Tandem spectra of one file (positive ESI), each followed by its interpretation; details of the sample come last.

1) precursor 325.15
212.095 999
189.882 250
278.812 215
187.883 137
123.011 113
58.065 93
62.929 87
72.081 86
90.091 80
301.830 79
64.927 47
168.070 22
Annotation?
Small ions: 90.091 C4H12NO+, 72.081 C4H10N+, 58.065 C3H8N+. Formula: undetermined. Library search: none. Retention time: 526 s.

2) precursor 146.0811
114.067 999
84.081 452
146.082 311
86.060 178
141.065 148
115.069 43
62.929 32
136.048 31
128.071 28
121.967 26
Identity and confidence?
Small ions: 86.060 C4H8NO+, 84.081 C5H10N+. Formula: undetermined. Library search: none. Retention time: 526 s.

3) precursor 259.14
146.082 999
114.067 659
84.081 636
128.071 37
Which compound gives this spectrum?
Small ions: 114.067 C4H8N3O+, 84.081 C5H10N+. Formula: undetermined. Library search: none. Retention time: 525 s.

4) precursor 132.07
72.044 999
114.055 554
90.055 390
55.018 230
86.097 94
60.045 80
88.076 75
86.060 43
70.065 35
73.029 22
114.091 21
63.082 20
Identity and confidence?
Small ions: 86.097 C5H12N+. Formula: undetermined. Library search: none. Retention time: 525 s.

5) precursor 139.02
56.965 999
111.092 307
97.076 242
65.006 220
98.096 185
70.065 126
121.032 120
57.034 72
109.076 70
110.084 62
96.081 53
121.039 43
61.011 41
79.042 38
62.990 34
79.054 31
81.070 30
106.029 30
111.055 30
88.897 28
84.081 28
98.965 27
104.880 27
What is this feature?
Formula: undetermined. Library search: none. Retention time: 527 s.

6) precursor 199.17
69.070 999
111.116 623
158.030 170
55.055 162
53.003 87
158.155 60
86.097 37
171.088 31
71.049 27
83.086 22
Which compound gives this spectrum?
Small ions: 69.070 C5H9+, 55.055 C4H7+. Formula: undetermined. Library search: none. Retention time: 525 s.

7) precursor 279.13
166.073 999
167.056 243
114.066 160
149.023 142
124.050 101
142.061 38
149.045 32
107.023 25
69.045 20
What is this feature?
Small ions: 114.066 C4H8N3O+. Formula: undetermined. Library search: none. Retention time: 527 s.

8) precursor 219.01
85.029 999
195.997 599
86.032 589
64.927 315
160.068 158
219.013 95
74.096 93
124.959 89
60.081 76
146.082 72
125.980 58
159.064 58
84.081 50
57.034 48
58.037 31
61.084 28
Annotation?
Formula: undetermined. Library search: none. Retention time: 527 s.

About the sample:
Species: Homo sapiens
Acquired on: Q Exactive
Preparation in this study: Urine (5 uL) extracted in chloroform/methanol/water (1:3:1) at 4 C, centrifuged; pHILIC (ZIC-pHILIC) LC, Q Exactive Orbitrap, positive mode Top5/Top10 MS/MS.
Sample: smoking: ExSmoker; extract: chloroform/methanol/water (1:3:1); clinical group: resistant hypertension patients; material: urine; method: pHILIC, Q Exactive, positive mode MS/MS
Study: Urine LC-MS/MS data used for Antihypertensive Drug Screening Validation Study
